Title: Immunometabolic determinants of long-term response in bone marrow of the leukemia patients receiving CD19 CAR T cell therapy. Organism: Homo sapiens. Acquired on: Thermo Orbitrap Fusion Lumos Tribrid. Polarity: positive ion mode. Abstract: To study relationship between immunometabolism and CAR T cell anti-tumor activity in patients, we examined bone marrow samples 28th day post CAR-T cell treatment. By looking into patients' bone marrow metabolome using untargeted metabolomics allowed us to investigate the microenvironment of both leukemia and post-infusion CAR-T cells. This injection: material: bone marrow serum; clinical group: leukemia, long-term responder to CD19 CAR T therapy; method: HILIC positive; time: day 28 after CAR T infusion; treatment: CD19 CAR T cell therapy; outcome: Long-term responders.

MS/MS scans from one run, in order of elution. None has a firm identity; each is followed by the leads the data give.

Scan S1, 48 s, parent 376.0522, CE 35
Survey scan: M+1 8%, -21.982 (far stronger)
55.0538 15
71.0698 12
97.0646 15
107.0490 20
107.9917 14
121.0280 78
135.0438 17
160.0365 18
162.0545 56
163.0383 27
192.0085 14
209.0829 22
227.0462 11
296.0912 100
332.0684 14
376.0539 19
Fragments with one fitting formula: 107.0490 C7H7O+, 97.0646 C6H9O+, 55.0538 C4H7+.

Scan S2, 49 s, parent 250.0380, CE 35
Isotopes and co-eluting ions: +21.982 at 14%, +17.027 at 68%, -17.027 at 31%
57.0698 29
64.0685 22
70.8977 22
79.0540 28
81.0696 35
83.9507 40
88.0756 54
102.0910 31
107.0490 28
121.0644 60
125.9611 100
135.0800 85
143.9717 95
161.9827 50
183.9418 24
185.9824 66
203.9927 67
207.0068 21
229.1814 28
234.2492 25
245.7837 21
Fragments with one fitting formula: 121.0644 C8H9O+, 107.0490 C7H7O+, 88.0756 C4H10NO+, 81.0696 C6H9+, 79.0540 C6H7+, 57.0698 C4H9+.

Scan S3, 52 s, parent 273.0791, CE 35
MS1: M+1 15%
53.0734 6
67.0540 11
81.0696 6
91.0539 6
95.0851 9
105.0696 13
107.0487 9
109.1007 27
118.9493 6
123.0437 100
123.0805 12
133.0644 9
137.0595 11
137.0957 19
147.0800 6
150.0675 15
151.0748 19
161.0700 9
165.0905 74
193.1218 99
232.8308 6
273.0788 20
Tentative formulas, best first: C12H17O5S+ (score 0.78, explains 91%). If right, neutral C12H16O5S, [M+H]+. Under C12H17O5S+: fragment formulas: 193.1218 C12H17O2+, 165.0905 C10H13O2+, 151.0748 C9H11O2+, 147.0800 C10H11O+, 137.0957 C9H13O+, 137.0595 C8H9O2+, 133.0644 C9H9O+, 123.0805 C8H11O+, 123.0437 C7H7O2+, 109.1007 C8H13+, 107.0487 C7H7O+, 105.0696 C8H9+, 95.0851 C7H11+, 91.0539 C7H7+, 81.0696 C6H9+, 67.0540 C5H7+. Losses from the precursor: SO3 to 193.1218.

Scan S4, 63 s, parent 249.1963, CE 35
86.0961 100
[M+H]+ of C15H24N2O; best candidate, uncertain: Trimecaine, CCN(CC)CC(=O)Nc1c(C)cc(C)cc1C.
Assigned peaks: 86.0961: C5H12N+ loss of C10H13NO
Structure candidates for C15H24N2O [M+H]+, most likely first: 69% Trimecaine, CCN(CC)CC(=O)Nc1c(C)cc(C)cc1C; 31% none of these

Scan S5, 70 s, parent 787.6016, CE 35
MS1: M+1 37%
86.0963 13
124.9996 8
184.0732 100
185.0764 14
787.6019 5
The ion is C44H85NO8P+. The selected precursor is its M+1 isotope peak.

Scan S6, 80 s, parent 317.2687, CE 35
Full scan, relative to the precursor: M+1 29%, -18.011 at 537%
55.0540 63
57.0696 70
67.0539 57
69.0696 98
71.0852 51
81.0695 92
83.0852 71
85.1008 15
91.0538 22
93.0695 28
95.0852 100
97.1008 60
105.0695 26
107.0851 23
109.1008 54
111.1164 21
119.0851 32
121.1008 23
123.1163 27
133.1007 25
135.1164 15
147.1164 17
[M+H]+ of C18H36O4; probably 9,10-Dihydroxystearic acid, CCCCCCCCC(O)C(O)CCCCCCCC(=O)O or a near isomer.
Assigned peaks: 147.1164: C11H15+ loss of C7H22O4; 135.1164: C10H15+ loss of C8H22O4; 133.1007: C10H13+ loss of C8H24O4; 123.1163: C9H15+ loss of C9H22O4; 121.1008: C9H13+ loss of C9H24O4; 119.0851: C9H11+ loss of C9H26O4; 111.1164: C8H15+; 109.1008: C8H13+; 107.0851: C8H11+; 105.0695: C8H9+; 97.1008: C7H13+; 95.0852: C7H11+; 93.0695: C7H9+; 91.0538: C7H7+; 85.1008: C6H13+; 83.0852: C6H11+; 81.0695: C6H9+; 71.0852: C5H11+; 69.0696: C5H9+; 67.0539: C5H7+; 57.0696: C4H9+; 55.0540: C4H7+

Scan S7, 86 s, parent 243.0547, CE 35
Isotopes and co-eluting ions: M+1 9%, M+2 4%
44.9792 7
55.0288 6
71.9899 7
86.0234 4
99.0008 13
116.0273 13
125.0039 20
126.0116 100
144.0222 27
[M+H]+ of C8H10N4O3S; best candidate, uncertain: CON=C(C(=O)NCC=O)c1csc(N)n1. Likely class: Azoles.
Assigned peaks: 144.0222: C4H6N3OS+ loss of C4H5NO2; 126.0116: C4H4N3S+ loss of C4H7NO3; 125.0039: C4H3N3S+•; 116.0273: C3H6N3S+ loss of C5H5NO3; 99.0008: C3H3N2S+ loss of C5H8N2O3; 86.0234: C3H4NO2+ loss of C5H7N3OS; 71.9899: C2H2NS+ loss of C6H9N3O3; 55.0288: C2H3N2+ loss of C6H8N2O3S; 44.9792: CHS+ loss of C7H10N4O3
Structure candidates for C8H10N4O3S [M+H]+, most likely first: 53% CON=C(C(=O)NCC=O)c1csc(N)n1; 47% none of these

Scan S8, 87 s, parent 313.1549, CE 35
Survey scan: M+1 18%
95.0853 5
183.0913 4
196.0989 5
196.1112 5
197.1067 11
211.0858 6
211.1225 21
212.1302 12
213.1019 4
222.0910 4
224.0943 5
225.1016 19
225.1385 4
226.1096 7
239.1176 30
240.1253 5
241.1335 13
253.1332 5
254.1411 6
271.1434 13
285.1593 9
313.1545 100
Tentative formulas, best first: C18H21N2O3+ (score 0.80, explains 86%). If right, neutral C18H20N2O3, [M+H]+. Under C18H21N2O3+: main product ions: 285.1593 C17H21N2O2+, 271.1434 C16H19N2O2+, 253.1332 C16H17N2O+, 241.1335 C15H17N2O+, 239.1176 C15H15N2O+, 225.1385 C15H17N2+, 225.1016 C14H13N2O+, 222.0910 C15H12NO+, 213.1019 C13H13N2O+, 211.1225 C14H15N2+, 211.0858 C13H11N2O+, 197.1067 C13H13N2+, 196.1112 C14H14N+, 183.0913 C12H11N2+, 95.0853 C7H11+. Losses from the precursor: CO to 285.1593, C2H2O to 271.1434, C2H4O2 to 253.1332, C3H9NO2 to 222.0910.
